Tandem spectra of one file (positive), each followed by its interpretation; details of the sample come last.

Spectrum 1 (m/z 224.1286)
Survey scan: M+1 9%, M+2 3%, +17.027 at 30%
- (53.039;5) [C4H5+ loss of C8H13NO3]
- (58.065;12) [C3H8N+ loss of C9H10O3]
- (60.081;7) [C3H10N+ loss of C9H8O3]
- (65.039;12) [C5H5+ loss of C7H13NO3]
- (70.065;4) [C4H8N+ loss of C8H10O3]
- (73.065;5) [C4H9O+ loss of C8H9NO2]
- (74.060;4) [C3H8NO+ loss of C9H10O2]
- (79.054;13) [C6H7+ loss of C6H11NO3]
- (91.054;30) [C7H7+ loss of C5H11NO3]
- (92.045;3)
- (93.070;30) [C7H9+ loss of C5H9NO3]
- (95.049;23) [C6H7O+ loss of C6H11NO2]
- (105.045;4)
- (119.049;4) [C8H7O+ loss of C4H11NO2]
- (121.065;20) [C8H9O+ loss of C4H9NO2]
- (149.024;48)
- (150.027;6)
- (165.055;34) [C9H9O3+ loss of C3H9N]
- (166.058;4)
- (170.926;4)
- (206.103;3)
- (224.129;100) [precursor]
-> Ion formula C12H18NO3+; adduct and structure open. RT 23.4 min. Energy setting: 53.
Candidates for C12H18NO3 [M]+, with the chance of each: tyrosine betaine, C[N+](C)(C)C(Cc1ccc(O)cc1)C(=O)O, p=0.10; C[N+](C)(C)CC(OC(=O)O)c1ccccc1 (in silico), p=0.05; other, p=0.85

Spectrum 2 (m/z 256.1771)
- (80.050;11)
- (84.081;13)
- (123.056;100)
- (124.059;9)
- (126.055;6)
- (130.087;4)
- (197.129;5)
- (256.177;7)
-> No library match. Candidate ion formulas, none certain: C11H22N5O2+ (score 0.58, explains 84%). The first would be C11H21N5O2 as [M+H]+. If C11H22N5O2+: peaks explained: 197.129 C10H17N2O2+, 130.087 C6H12NO2+, 126.055 C6H8NO2+, 123.056 C6H7N2O+, 84.081 C5H10N+, 80.050 C5H6N+. The spectrum may be mixed. RT 23.4 min. Energy setting: 53.

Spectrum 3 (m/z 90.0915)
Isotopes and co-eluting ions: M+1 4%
- (53.039;5)
- (55.055;79) [C4H7+ loss of H2O + NH3]
- (56.058;5)
- (56.965;4)
- (72.045;45)
- (72.081;36) [C4H10N+ loss of H2O]
- (73.065;100) [C4H9O+ loss of NH3]
- (74.068;6)
- (90.091;30) [precursor]
-> Best ion formula, uncertain: C4H12NO+. RT 23.4 min. Energy setting: 53.

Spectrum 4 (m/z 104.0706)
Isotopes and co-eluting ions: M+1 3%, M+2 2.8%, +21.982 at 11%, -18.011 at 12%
- (57.034;29) [C3H5O+ loss of CH5NO]
- (58.065;62) [C3H8N+ loss of CH2O2]
- (60.081;48) [C3H10N+ loss of CO2]
- (60.958;11)
- (62.060;14) [C2H8NO+ loss of C2H2O]
- (69.070;47)
- (73.994;7)
- (86.060;100) [C4H8NO+ loss of H2O]
- (86.097;25)
- (87.044;33) [C4H7O2+ loss of NH3]
- (91.091;9)
- (92.043;16)
- (93.898;8)
- (104.071;83) [precursor]
-> Tentatively 3-aminoisobutanoic acid, CC(CN)C(=O)O or a related isomer (C4H9NO2, [M+H]+). RT 23.4 min. Energy setting: 53.
Candidates for C4H9NO2 [M+H]+, with the chance of each: 3-aminoisobutanoic acid, CC(CN)C(=O)O, p=0.32; other, p=0.68

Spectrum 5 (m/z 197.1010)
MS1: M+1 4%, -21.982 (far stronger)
- (56.965;13)
- (68.050;5) [C4H6N+ loss of C2H8N3NaO2]
- (70.065;10) [C4H8N+ loss of C2H6N3NaO2]
- (72.081;11) [C4H10N+ loss of C2H4N3NaO2]
- (80.050;6) [C5H6N+ loss of CH8N3NaO2]
- (91.054;4)
- (95.061;4) [C5H7N2+ loss of CH7N2NaO2]
- (114.956;7)
- (126.055;7)
- (132.967;41)
- (133.968;5)
- (137.069;36) [C5H10N2NaO+ loss of CH4N2O]
- (138.053;55) [C5H9NNaO2+ loss of CH5N3]
- (150.977;52)
- (162.064;14)
- (168.987;9)
- (170.926;5)
- (172.960;18)
- (179.091;100) [C6H12N4NaO+ loss of H2O]
- (180.075;32) [C6H11N3NaO2+ loss of NH3]
- (180.102;11)
- (197.103;47) [precursor]
-> [M+Na]+ of C6H14N4O2; best candidate, uncertain: Arginine, NC(N)=NCCCC(N)C(=O)O. Class: Carboxylic acids and derivatives. RT 23.4 min. Energy setting: 53.
Candidates for C6H14N4O2 [M+Na]+, with the chance of each: Arginine, NC(N)=NCCCC(N)C(=O)O, p=0.58; other, p=0.42

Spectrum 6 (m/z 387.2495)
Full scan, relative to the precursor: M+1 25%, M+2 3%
- (58.065;6) [C3H8N+]
- (60.056;10)
- (70.065;43) [C4H8N+]
- (72.081;6) [C4H10N+]
- (100.112;7) [C6H14N+]
- (116.071;8) [C5H10NO2+]
- (130.098;4)
- (175.119;100)
- (176.123;8)
- (182.154;6) [C11H20NO+]
- (210.150;16) [C12H20NO2+ loss of C7H15NO4]
- (212.096;60) [C13H12N2O+•]
- (213.099;8)
- (337.212;6) [C18H29N2O4+ loss of CH6O2]
- (369.239;7) [C19H33N2O5+ loss of H2O]
- (387.250;5) [precursor]
-> Best ion formula, uncertain: C19H35N2O6+. The call may need more than this one scan. RT 23.4 min. Energy setting: 53.

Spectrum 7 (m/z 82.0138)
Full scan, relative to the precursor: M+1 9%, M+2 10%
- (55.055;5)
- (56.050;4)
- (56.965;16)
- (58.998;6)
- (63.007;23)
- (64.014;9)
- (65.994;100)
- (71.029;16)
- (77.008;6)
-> Probably not a sample metabolite as such: magnesium adduct ion, MgC2H4NO+. RT 23.4 min. Energy setting: 53.

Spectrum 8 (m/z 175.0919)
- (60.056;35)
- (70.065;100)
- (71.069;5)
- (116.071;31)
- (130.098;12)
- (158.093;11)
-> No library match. No confident formula. Fragments with one fitting formula: 70.065 C4H8N+. The spectrum may be mixed. RT 23.4 min. Energy setting: 53.

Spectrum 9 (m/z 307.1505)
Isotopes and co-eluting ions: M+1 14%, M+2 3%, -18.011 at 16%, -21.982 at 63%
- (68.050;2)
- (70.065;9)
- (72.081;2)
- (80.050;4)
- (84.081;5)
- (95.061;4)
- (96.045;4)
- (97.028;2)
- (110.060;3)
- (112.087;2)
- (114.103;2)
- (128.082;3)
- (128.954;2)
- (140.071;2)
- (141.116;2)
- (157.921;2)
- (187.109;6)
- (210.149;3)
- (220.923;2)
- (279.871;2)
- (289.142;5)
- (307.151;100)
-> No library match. No confident formula. Fragments with one fitting formula: 140.071 C7H10NO2+, 128.082 C5H10N3O+, 114.103 C5H12N3+, 112.087 C5H10N3+, 110.060 C6H8NO+, 97.028 C5H5O2+, 96.045 C5H6NO+, 95.061 C5H7N2+, 84.081 C5H10N+, 80.050 C5H6N+, 72.081 C4H10N+, 70.065 C4H8N+, 68.050 C4H6N+. RT 23.5 min. Energy setting: 53.

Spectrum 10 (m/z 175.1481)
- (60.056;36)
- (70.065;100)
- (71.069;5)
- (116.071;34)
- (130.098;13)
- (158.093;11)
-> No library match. No confident formula. The spectrum may be mixed. RT 23.5 min. Energy setting: 53.

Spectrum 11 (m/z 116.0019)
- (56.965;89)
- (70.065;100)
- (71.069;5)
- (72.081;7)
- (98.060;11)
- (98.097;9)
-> Probably not a sample metabolite as such: calcium adduct ion, CaC2H6NO2+. The spectrum may be mixed. RT 23.5 min. Energy setting: 53.

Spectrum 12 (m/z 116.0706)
- (56.965;87)
- (70.065;100) [C4H8N+ loss of CH2O2]
- (71.069;4)
- (72.081;8) [C4H10N+ loss of CO2]
- (98.060;13) [C5H8NO+ loss of H2O]
- (98.097;7)
- (116.071;26) [precursor]
-> Likely Proline, O=C(O)C1CCCN1 or a close isomer (C5H9NO2, [M+H]+). Class: Carboxylic acids and derivatives. The spectrum may be mixed. RT 23.5 min. Energy setting: 53.
Candidates for C5H9NO2 [M+H]+, with the chance of each: Proline, O=C(O)C1CCCN1, p=0.23; other, p=0.77

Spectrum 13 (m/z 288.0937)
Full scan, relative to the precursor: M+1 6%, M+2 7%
- (58.065;8) [C3H8N+]
- (96.995;100) [CH5O3S+ loss of C8H17NO2S]
- (97.995;5)
- (115.006;7)
- (168.069;15) [C5H14NO3S+ loss of C4H8O2S]
- (200.989;8) [C4H9O5S2+ loss of C5H13N]
- (270.083;46) [C9H20NO4S2+ loss of H2O]
- (271.085;7)
- (288.094;86) [precursor]
-> Best ion formula, uncertain: C9H22NO5S2+. RT 23.5 min. Energy setting: 53.

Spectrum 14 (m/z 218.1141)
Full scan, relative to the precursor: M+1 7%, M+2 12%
- (56.965;4)
- (57.045;11) [C2H5N2+ loss of C6H11NO4]
- (60.056;30)
- (70.065;98) [C4H8N+ loss of C4H8N2O4]
- (71.049;7) [C4H7O+ loss of C4H9N3O3]
- (74.071;18)
- (112.051;6) [C4H6N3O+ loss of C4H10O3]
- (112.087;4) [C5H10N3+ loss of C3H6O4]
- (116.071;29) [C5H10NO2+ loss of C3H6N2O2]
- (130.098;12) [C5H12N3O+ loss of C3H4O3]
- (144.928;5)
- (158.093;13) [C6H12N3O2+ loss of C2H4O2]
- (159.051;5)
- (175.120;100)
- (190.953;4)
- (218.114;94) [precursor]
-> Likely formula C8H15N3O4 ([M+H]+, ion C8H16N3O4+). RT 23.5 min. Energy setting: 53.

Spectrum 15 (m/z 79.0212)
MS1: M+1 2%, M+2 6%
- (61.011;22) [C2H5S+ loss of H2O]
- (62.019;6)
- (63.998;90)
- (79.021;100) [precursor]
-> Dimethyl sulfoxide, C[S+](C)[O-]; C2H6OS, [M+H]+. No standard was run. RT 23.5 min. Energy setting: 53.
Candidates for C2H6OS [M+H]+, with the chance of each: Dimethyl sulfoxide, C[S+](C)[O-], p=0.90; other, p=0.10

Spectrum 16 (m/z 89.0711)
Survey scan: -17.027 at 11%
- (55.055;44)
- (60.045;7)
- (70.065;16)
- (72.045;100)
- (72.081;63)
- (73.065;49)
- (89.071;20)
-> Likely formula C3H8N2O ([M+H]+, ion C3H9N2O+). Some main peaks are unassigned, so the spectrum may be mixed. RT 23.6 min. Energy setting: 53.

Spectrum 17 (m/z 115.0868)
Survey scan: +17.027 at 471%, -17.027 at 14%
- (55.055;8) [C4H7+ loss of CH4N2O]
- (56.965;93)
- (68.050;8) [C4H6N+ loss of CH5NO]
- (70.065;100) [C4H8N+ loss of CH3NO]
- (71.029;7)
- (72.081;15) [C4H10N+ loss of HNCO]
- (98.060;28) [C5H8NO+ loss of NH3]
- (98.097;9)
- (115.087;9) [precursor]
-> Best ion formula, uncertain: C5H11N2O+. The call may need more than this one scan. RT 23.6 min. Energy setting: 53.
Candidates for C5H10N2O [M+H]+, with the chance of each: pyrrolidine-1-carboxamide, NC(=O)N1CCCC1, p=0.31; 1,3-diazepan-2-one, O=C1NCCCCN1, p=0.03; other, p=0.66

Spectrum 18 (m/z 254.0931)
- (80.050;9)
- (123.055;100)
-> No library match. No confident formula. Fragments with one fitting formula: 80.050 C5H6N+. RT 23.6 min. Energy setting: 53.

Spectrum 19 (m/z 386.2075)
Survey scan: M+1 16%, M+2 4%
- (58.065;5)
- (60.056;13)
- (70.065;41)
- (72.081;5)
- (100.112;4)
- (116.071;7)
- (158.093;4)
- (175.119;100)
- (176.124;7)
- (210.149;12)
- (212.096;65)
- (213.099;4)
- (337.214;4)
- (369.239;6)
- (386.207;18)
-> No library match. No confident formula. Fragments with one fitting formula: 116.071 C5H10NO2+, 72.081 C4H10N+, 70.065 C4H8N+, 58.065 C3H8N+. RT 23.6 min. Energy setting: 53.

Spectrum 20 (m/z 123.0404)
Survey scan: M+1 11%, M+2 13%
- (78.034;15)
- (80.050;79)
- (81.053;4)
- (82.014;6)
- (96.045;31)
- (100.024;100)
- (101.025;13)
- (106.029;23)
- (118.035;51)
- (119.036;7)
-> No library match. No confident formula. RT 23.6 min. Energy setting: 53.

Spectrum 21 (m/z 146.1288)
- (60.056;21)
- (69.070;19) [C5H9+ loss of CH7N3O]
- (70.065;45) [C4H8N+ loss of C2H8N2O]
- (72.081;65) [C4H10N+ loss of C2H6N2O]
- (81.034;14)
- (83.049;13)
- (84.081;81) [C5H10N+ loss of CH6N2O]
- (86.060;100) [C4H8NO+ loss of C2H8N2]
- (86.097;36) [C5H12N+ loss of CH4N2O]
- (87.044;20)
- (90.091;17) [C4H12NO+ loss of C2H4N2]
- (100.076;14) [C5H10NO+ loss of CH6N2]
- (104.908;18)
- (111.044;14)
- (112.076;36)
- (112.112;12)
- (128.071;19)
- (128.082;20)
- (129.055;10)
- (129.103;92) [C6H13N2O+ loss of NH3]
- (130.087;27)
- (146.129;34) [precursor]
-> Tentatively 2-amino-N-(4-aminobutyl)acetamide, NCCCCNC(=O)CN or a related isomer (C6H15N3O, [M+H]+). The spectrum may be mixed. RT 23.6 min. Energy setting: 53.
Candidates for C6H15N3O [M+H]+, with the chance of each: 2-amino-N-(4-aminobutyl)acetamide, NCCCCNC(=O)CN, p=0.39; 2-(4-aminobutylamino)acetamide, NCCCCNCC(N)=O, p=0.03; other, p=0.58

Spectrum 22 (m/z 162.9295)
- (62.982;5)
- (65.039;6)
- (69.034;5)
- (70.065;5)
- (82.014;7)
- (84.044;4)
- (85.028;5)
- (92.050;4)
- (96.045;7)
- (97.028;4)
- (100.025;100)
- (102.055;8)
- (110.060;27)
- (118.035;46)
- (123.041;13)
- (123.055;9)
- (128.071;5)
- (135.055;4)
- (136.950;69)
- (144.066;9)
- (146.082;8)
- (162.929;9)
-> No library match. No confident formula. RT 23.7 min. Energy setting: 53.

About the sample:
Species named by the depositors: Mus musculus
Mass spectrometer: Thermo Q Exactive Orbitrap
Study design: Germ-free NOD mice were colonized with stool microbiota from human trial participants who did or did not respond to short-chain fatty acid biotherapy. Stool metabolomes of the pups were compared between mice receiving responder and non-responder microbiota.
Preparation in this study: Stool homogenized in 50% acetonitrile, extracted with cold methanol containing labelled internal standards; 10 uL injected on HILIC (ZIC-pHILIC) LC-MS, Q Exactive Orbitrap, full scan with polarity switching, 85-1275 m/z; IDEOM processing.
This injection: material: Feces; chromatography: HILIC; Merck SeQuant ZIC-pHILIC (150 x 2.1mm,5um)
Project: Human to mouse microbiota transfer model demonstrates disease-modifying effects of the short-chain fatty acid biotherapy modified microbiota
